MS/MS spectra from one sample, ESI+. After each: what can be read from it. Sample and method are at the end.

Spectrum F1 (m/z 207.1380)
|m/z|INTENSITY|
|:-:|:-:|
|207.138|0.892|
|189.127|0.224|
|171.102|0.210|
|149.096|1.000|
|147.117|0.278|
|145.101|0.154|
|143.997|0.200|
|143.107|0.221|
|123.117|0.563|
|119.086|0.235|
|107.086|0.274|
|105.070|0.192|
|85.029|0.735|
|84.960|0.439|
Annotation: Ion C13H19O2+, likely [M+H]+ of C13H18O2; structure open. It comes off at 1.9 min.
Fragment ions: 85.029 C4H5O2+; 105.070 C8H9+; 107.086 C8H11+; 119.086 C9H11+; 123.117 C9H15+; 143.107 C8H15O2+; 145.101 C11H13+; 147.117 C11H15+; 189.127 C13H17O+; 207.138 C13H19O2+ precursor

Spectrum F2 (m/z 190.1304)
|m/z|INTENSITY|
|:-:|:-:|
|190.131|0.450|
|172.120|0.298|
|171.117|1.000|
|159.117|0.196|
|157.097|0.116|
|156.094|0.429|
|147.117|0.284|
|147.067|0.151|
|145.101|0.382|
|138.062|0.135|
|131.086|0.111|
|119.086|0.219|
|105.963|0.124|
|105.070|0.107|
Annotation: Ion formula probably C13H17O+. What was isolated is the M+1 isotope of that ion. It comes off at 1.9 min.

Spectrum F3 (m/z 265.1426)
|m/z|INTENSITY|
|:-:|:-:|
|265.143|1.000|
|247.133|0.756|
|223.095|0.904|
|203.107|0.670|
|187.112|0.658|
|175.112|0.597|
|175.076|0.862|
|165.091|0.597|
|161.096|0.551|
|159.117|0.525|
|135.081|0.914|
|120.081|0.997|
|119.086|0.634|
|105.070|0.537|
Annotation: Losses from the precursor: H2O to 247.133, C6H10O4 to 119.086. By mass alone: 159.117 C12H15+, 120.081 C8H10N+, 119.086 C9H11+, 105.070 C8H9+. Often a marker: 120.081 (phenylalanine immonium); isomers are possible. No confident formula. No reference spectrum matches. It comes off at 1.6 min.

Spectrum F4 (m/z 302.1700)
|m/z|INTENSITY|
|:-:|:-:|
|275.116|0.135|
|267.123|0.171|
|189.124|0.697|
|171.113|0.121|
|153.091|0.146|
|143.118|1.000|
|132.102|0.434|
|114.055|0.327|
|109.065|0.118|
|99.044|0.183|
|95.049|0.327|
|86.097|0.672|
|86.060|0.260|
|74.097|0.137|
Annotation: Ion C13H24N3O5+, likely [M+H]+ of C13H23N3O5; structure open. It comes off at 1.9 min.
Fragment ions: 74.097 C4H12N+; 86.060 C4H8NO+; 86.097 C5H12N+; 95.049 C6H7O+; 99.044 C5H7O2+; 109.065 C7H9O+; 114.055 C5H8NO2+; 132.102 C6H14NO2+; 143.118 C7H15N2O+; 153.091 C9H13O2+; 171.113 C8H15N2O2+; 189.124 C8H17N2O3+

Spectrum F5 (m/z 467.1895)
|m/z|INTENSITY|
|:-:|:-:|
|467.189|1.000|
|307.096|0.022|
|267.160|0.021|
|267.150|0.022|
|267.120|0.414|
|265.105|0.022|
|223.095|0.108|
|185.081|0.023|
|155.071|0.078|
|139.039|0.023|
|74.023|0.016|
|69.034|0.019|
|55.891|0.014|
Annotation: Ion formula probably C21H32NaO10+. It comes off at 1.6 min.
Fragment ions: 69.034 C4H5O+; 139.039 C7H7O3+; 155.071 C8H11O3+; 185.081 C9H13O4+; 223.095 C10H16NaO4+; 265.105 C12H18NaO5+; 267.120 C12H20NaO5+; 267.160 C15H23O4+; 467.189 C21H32NaO10+ precursor

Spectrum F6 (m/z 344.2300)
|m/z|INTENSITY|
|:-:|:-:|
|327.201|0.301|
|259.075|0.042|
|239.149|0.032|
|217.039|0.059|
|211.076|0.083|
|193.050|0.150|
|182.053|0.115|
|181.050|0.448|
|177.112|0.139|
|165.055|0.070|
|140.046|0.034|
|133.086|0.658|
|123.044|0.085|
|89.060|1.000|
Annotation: [M+NH4]+ of C14H30O8, probably heptaethylene glycol, OCCOCCOCCOCCOCCOCCOCCO. It comes off at 1.7 min.
Fragment ions: 89.060 C4H9O2+; 123.044 C7H7O2+; 165.055 C9H9O3+; 177.112 C8H17O4+; 327.201 C14H31O8+
Structure candidates for C14H30O8 [M+NH4]+, most likely first: heptaethylene glycol, OCCOCCOCCOCCOCCOCCOCCO: 78%; none of these: 22%

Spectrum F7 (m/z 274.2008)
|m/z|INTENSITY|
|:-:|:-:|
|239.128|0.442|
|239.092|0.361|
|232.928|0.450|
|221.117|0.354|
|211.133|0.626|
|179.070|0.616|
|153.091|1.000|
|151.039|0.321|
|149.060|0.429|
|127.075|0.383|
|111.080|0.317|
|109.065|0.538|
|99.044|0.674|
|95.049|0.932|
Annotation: Composition C14H28NO4+; not identified further. A better scan would help confirm this. It comes off at 1.7 min.
Fragment ions: 95.049 C6H7O+; 99.044 C5H7O2+; 109.065 C7H9O+; 111.080 C7H11O+; 127.075 C7H11O2+; 149.060 C9H9O2+; 211.133 C12H19O3+

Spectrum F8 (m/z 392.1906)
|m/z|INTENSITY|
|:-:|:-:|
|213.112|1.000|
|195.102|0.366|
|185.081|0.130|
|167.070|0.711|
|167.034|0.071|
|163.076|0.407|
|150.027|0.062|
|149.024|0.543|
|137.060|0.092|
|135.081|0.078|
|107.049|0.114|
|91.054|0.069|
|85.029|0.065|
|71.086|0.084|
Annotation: Tentatively Dihydrosyringin, COc1cc(CCCO)cc(OC)c1OC1OC(CO)C(O)C(O)C1O or a related isomer (C17H26O9, [M+NH4]+). Likely class: Organooxygen compounds. It comes off at 1.7 min.
Fragment ions: 71.086 C5H11+; 85.029 C4H5O2+; 91.054 C7H7+; 107.049 C7H7O+; 137.060 C8H9O2+; 149.024 C8H5O3+; 163.076 C10H11O2+; 167.034 C8H7O4+; 167.070 C9H11O3+; 185.081 C9H13O4+; 195.102 C11H15O3+; 213.112 C11H17O4+
Structure candidates for C17H26O9 [M+NH4]+, most likely first: Dihydrosyringin, COc1cc(CCCO)cc(OC)c1OC1OC(CO)C(O)C(O)C1O: 61%; none of these: 39%

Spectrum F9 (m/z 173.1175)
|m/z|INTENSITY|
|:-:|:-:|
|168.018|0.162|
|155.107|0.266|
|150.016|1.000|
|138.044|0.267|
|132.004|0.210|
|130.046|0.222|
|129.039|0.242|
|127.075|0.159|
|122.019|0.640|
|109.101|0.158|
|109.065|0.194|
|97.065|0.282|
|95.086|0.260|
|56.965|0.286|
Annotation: Ion C9H17O3+, likely [M+H]+ of C9H16O3; structure open. Some main peaks are unassigned, so the spectrum may be mixed. It comes off at 1.6 min.

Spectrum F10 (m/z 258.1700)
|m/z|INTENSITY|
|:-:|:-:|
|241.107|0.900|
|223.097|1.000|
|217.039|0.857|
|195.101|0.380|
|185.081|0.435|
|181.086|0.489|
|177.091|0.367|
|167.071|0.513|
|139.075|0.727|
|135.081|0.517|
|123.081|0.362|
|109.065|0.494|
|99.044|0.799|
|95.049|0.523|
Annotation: Ion C13H24NO4+, likely [M+NH4]+ of C13H20O4; structure open. It comes off at 1.7 min.
Fragment ions: 95.049 C6H7O+; 99.044 C5H7O2+; 109.065 C7H9O+; 139.075 C8H11O2+; 177.091 C11H13O2+; 181.086 C10H13O3+; 185.081 C9H13O4+; 195.101 C11H15O3+

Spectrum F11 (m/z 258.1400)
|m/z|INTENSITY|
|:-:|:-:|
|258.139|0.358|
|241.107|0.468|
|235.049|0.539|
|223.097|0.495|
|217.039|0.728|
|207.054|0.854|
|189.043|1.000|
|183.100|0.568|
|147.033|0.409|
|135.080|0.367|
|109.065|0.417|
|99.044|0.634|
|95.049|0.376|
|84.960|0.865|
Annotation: No confident formula. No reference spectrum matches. It comes off at 1.5 min.

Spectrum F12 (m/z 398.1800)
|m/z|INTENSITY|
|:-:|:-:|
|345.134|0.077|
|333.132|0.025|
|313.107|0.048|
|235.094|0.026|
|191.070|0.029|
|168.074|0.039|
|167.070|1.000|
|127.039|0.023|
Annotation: Ion C19H28NO8+, likely [M+NH4]+ of C19H24O8; structure open. It comes off at 1.7 min.
Fragment ions: 167.070 C9H11O3+; 313.107 C18H17O5+; 345.134 C19H21O6+
Structure candidates for C19H24O8 [M+NH4]+, most likely first: 1,2-bis(4-hydroxy-3,5-dimethoxyphenyl)propane-1,3-diol, COc1cc(C(O)C(CO)c2cc(OC)c(O)c(OC)c2)cc(OC)c1O: 15%; COc1cc(CO)ccc1OC(CO)C(O)c1cc(OC)c(O)c(OC)c1: 4%; none of these: 81%

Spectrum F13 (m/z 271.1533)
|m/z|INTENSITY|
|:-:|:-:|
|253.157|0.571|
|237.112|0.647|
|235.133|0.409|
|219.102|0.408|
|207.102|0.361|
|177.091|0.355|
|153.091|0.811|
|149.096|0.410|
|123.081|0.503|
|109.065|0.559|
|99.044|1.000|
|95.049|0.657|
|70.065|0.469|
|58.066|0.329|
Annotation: Losses from the precursor: 2 H2O to 235.133. By mass alone: 109.065 C7H9O+, 99.044 C5H7O2+, 95.049 C6H7O+, 70.065 C4H8N+, 58.066 C3H8N+. Often a marker: 70.065 (proline immonium); isomers are possible. No confident formula. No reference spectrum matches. It comes off at 1.9 min.

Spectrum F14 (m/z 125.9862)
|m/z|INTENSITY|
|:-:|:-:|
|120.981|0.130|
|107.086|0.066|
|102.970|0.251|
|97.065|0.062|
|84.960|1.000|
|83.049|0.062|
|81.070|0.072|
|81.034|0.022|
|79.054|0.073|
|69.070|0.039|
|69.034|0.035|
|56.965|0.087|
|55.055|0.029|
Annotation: Probably not a sample metabolite as such: calcium adduct ion, CaC3H4NO2+. It comes off at 1.7 min.

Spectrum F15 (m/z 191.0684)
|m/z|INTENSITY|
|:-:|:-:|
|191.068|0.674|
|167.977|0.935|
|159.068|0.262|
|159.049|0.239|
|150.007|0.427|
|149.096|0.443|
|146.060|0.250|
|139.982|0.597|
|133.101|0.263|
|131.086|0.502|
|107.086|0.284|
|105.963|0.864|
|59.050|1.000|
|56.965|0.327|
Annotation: Ion formula probably C9H12NaO3+. A better scan would help confirm this. Some main peaks are unassigned, so the spectrum may be mixed. It comes off at 1.6 min.

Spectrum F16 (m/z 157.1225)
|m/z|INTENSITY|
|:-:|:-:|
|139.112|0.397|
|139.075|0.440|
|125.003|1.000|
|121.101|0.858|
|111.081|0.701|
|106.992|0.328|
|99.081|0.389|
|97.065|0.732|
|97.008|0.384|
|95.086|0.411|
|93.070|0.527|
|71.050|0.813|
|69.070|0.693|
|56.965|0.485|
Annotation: Ion C9H17O2+, likely [M+H]+ of C9H16O2; structure open. It comes off at 1.7 min.
Fragment ions: 69.070 C5H9+; 71.050 C4H7O+; 93.070 C7H9+; 95.086 C7H11+; 97.065 C6H9O+; 99.081 C6H11O+; 111.081 C7H11O+; 139.112 C9H15O+

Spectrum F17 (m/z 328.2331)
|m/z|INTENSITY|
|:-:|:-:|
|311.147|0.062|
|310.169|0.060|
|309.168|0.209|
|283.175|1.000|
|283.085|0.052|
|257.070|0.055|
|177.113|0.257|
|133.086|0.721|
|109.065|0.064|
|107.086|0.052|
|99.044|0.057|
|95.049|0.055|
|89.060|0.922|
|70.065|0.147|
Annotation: Ion formula probably C14H34NO7+. It comes off at 1.6 min.
Fragment ions: 89.060 C4H9O2+; 95.049 C6H7O+; 99.044 C5H7O2+; 107.086 C8H11+; 109.065 C7H9O+; 177.113 C8H17O4+; 283.175 C12H27O7+
Structure candidates for C14H30O7 [M+NH4]+, most likely first: CCOCCOCCOCCOCCOCCOCCO: 19%; CCC(O)COCCOCCOCCOCCOCCO: 8%; none of these: 73%

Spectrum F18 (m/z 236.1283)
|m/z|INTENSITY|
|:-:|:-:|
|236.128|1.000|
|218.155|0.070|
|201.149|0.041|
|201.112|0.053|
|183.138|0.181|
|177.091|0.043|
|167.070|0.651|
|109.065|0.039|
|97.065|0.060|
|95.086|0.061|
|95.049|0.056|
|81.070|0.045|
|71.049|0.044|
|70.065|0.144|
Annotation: Ion formula probably C13H18NO3+. It comes off at 1.7 min.
Fragment ions: 70.065 C4H8N+; 71.049 C4H7O+; 81.070 C6H9+; 95.049 C6H7O+; 95.086 C7H11+; 97.065 C6H9O+; 109.065 C7H9O+; 167.070 C9H11O3+; 177.091 C11H13O2+; 236.128 C13H18NO3+ precursor

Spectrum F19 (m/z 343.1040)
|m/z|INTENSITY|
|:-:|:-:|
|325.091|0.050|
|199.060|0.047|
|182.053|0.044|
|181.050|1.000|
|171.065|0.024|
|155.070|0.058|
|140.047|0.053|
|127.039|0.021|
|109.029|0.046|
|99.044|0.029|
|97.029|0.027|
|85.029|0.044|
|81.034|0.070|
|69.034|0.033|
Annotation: Tentatively COc1cc(C(=O)OCC2OC(O)C(O)C(O)C2O)cc(OC)c1O or a related isomer (C15H20O10, [M+H-H2O]+). Likely class: Tannins. It comes off at 1.6 min.
Fragment ions: 81.034 C5H5O+; 85.029 C4H5O2+; 109.029 C6H5O2+; 155.070 C8H11O3+; 181.050 C9H9O4+; 199.060 C9H11O5+; 325.091 C15H17O8+
Structure candidates for C15H20O10 [M+H-H2O]+, most likely first: COc1cc(C(=O)OCC2OC(O)C(O)C(O)C2O)cc(OC)c1O: 59%; Benzoic acid + 1O, 2MeO, O-Hex, COc1cc(C(=O)OC2OC(CO)C(O)C(O)C2O)cc(OC)c1O: 5%; none of these: 36%

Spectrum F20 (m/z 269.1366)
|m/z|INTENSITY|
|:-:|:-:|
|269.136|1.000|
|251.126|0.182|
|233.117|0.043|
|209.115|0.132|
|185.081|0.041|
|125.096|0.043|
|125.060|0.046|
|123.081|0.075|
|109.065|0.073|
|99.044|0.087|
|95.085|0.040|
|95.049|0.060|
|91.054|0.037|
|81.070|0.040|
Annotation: Losses from the precursor: H2O to 251.126, C2H4O2 to 209.115. By mass alone: 125.060 C7H9O2+, 109.065 C7H9O+, 99.044 C5H7O2+, 95.085 C7H11+, 95.049 C6H7O+, 91.054 C7H7+, 81.070 C6H9+. Often a marker: 91.054 (benzyl or tropylium); isomers are possible. No confident formula. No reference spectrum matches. It comes off at 1.7 min.

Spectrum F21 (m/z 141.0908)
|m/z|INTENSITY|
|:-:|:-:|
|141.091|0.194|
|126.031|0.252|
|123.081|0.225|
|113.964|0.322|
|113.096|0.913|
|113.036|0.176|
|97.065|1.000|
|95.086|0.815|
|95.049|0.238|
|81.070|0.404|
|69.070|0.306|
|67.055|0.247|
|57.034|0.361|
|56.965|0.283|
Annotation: Ion C8H13O2+, likely [M+H]+ of C8H12O2; structure open. It comes off at 1.7 min.
Fragment ions: 57.034 C3H5O+; 67.055 C5H7+; 69.070 C5H9+; 81.070 C6H9+; 95.049 C6H7O+; 95.086 C7H11+; 97.065 C6H9O+; 113.096 C7H13O+; 141.091 C8H13O2+ precursor

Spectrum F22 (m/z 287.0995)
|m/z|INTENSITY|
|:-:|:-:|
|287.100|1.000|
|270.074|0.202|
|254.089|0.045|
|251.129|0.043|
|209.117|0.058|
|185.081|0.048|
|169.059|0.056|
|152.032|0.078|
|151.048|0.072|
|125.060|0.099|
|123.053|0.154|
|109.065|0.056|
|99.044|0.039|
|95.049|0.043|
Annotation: [M+Na]+ of C13H16N2O4; probably Phenylacetylglutamine, NC(=O)CCC(NC(=O)Cc1ccccc1)C(=O)O or a near isomer. Likely class: Carboxylic acids and derivatives. It comes off at 1.7 min.
Fragment ions: 95.049 C6H7O+; 99.044 C5H7O2+; 109.065 C7H9O+; 123.053 C4H8N2NaO+; 125.060 C7H9O2+; 151.048 C5H8N2NaO2+; 152.032 C5H7NNaO3+; 169.059 C5H10N2NaO3+; 185.081 C9H13O4+; 270.074 C13H13NNaO4+; 287.100 C13H16N2NaO4+ precursor
Structure candidates for C13H16N2O4 [M+Na]+, most likely first: Phenylacetylglutamine, NC(=O)CCC(NC(=O)Cc1ccccc1)C(=O)O: 33%; none of these: 67%

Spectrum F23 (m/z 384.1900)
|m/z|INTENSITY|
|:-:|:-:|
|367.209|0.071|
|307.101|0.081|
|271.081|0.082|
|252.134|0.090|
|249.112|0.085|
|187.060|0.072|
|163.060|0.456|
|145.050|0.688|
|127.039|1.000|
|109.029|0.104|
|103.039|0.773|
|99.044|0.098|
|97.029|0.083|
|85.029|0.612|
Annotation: By mass alone: 127.039 C6H7O3+, 109.029 C6H5O2+, 103.039 C4H7O3+, 99.044 C5H7O2+, 97.029 C5H5O2+, 85.029 C4H5O2+. No confident formula. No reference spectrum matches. It comes off at 1.8 min.

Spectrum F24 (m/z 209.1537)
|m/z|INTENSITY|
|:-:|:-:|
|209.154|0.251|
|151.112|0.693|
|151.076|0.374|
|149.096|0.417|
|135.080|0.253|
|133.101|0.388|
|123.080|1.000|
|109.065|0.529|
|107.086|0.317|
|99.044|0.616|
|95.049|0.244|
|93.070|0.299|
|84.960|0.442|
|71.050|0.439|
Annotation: Ion C13H21O2+, likely [M+H]+ of C13H20O2; structure open. It comes off at 1.6 min.
Fragment ions: 71.050 C4H7O+; 93.070 C7H9+; 95.049 C6H7O+; 99.044 C5H7O2+; 107.086 C8H11+; 109.065 C7H9O+; 151.076 C9H11O2+; 151.112 C10H15O+; 209.154 C13H21O2+ precursor

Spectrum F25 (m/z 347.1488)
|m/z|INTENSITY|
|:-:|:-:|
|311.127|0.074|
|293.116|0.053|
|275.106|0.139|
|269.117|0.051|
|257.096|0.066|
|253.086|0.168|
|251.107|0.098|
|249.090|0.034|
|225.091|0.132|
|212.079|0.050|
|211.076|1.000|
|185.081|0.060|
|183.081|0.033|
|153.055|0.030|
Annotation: Tentatively Oc1ccc2cc1-c1cc(ccc1O)CC(O)C(O)CC(O)C(O)C2 or a related isomer (C19H22O6, [M+H]+). It comes off at 1.9 min.
Fragment ions: 185.081 C9H13O4+; 211.076 C14H11O2+; 225.091 C15H13O2+; 251.107 C17H15O2+; 253.086 C16H13O3+; 257.096 C19H13O+; 269.117 C17H17O3+; 275.106 C19H15O2+; 293.116 C19H17O3+; 311.127 C19H19O4+
Structure candidates for C19H22O6 [M+H]+, most likely first: Oc1ccc2cc1-c1cc(ccc1O)CC(O)C(O)CC(O)C(O)C2: 35%; Oc1ccc2cc1-c1cc(ccc1O)CC(O)C(O)C(O)CC(O)C2: 11%; none of these: 54%

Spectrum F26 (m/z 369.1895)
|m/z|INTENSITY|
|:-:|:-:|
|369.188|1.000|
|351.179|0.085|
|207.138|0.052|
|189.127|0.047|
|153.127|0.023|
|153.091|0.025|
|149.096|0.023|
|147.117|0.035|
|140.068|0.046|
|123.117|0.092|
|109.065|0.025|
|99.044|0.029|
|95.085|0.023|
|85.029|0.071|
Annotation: Losses from the precursor: H2O to 351.179, C6H10O5 to 207.138, C6H12O6 to 189.127. By mass alone: 147.117 C11H15+, 123.117 C9H15+, 109.065 C7H9O+, 99.044 C5H7O2+, 95.085 C7H11+, 85.029 C4H5O2+. Ranked ion formulas (unconfirmed): C13H30N4O6P+ (91% of fragment height); C18H26N4NaO3+ (97% of fragment height). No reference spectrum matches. It comes off at 1.9 min.

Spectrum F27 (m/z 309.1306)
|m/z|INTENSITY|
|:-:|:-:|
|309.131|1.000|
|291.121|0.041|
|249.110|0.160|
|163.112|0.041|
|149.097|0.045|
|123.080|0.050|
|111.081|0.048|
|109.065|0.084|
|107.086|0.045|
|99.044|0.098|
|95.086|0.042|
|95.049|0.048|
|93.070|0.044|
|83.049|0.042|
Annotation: Losses from the precursor: H2O to 291.121, C2H4O2 to 249.110. By mass alone: 163.112 C11H15O+, 111.081 C7H11O+, 109.065 C7H9O+, 107.086 C8H11+, 99.044 C5H7O2+, 95.086 C7H11+, 95.049 C6H7O+, 93.070 C7H9+, 83.049 C5H7O+. No confident formula. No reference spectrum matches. It comes off at 1.9 min.

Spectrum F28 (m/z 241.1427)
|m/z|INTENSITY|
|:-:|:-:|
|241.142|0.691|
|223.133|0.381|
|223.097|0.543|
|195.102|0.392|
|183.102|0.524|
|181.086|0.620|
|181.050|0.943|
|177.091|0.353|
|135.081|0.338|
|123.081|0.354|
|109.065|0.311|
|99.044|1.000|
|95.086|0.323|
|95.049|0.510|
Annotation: Losses from the precursor: H2O to 223.133, C2H6O to 195.102, C6H10O4 to 95.086. By mass alone: 109.065 C7H9O+, 99.044 C5H7O2+, 95.086 C7H11+, 95.049 C6H7O+. No confident formula. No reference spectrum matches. It comes off at 1.6 min.

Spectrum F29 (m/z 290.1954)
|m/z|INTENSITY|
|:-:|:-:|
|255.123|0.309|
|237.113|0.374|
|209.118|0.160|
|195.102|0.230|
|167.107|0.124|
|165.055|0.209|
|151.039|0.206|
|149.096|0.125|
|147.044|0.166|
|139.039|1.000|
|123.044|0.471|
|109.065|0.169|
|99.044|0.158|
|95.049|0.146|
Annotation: Ion formula probably C14H28NO5+. A better scan would help confirm this. It comes off at 1.8 min.
Fragment ions: 95.049 C6H7O+; 99.044 C5H7O2+; 109.065 C7H9O+; 123.044 C7H7O2+; 139.039 C7H7O3+; 147.044 C9H7O2+; 151.039 C8H7O3+; 195.102 C11H15O3+; 209.118 C12H17O3+

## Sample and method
Organism or sample type: Homo sapiens
Acquired on: Q Exactive
Study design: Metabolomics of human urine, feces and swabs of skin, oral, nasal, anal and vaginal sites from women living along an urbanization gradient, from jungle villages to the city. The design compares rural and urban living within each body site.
Material: vagina
Clinical group: healthy
Method: C18 positive ESI, Q Exactive
Extract: ethanol-water (9:1)
Study: Amerindians UrbanizationGradient
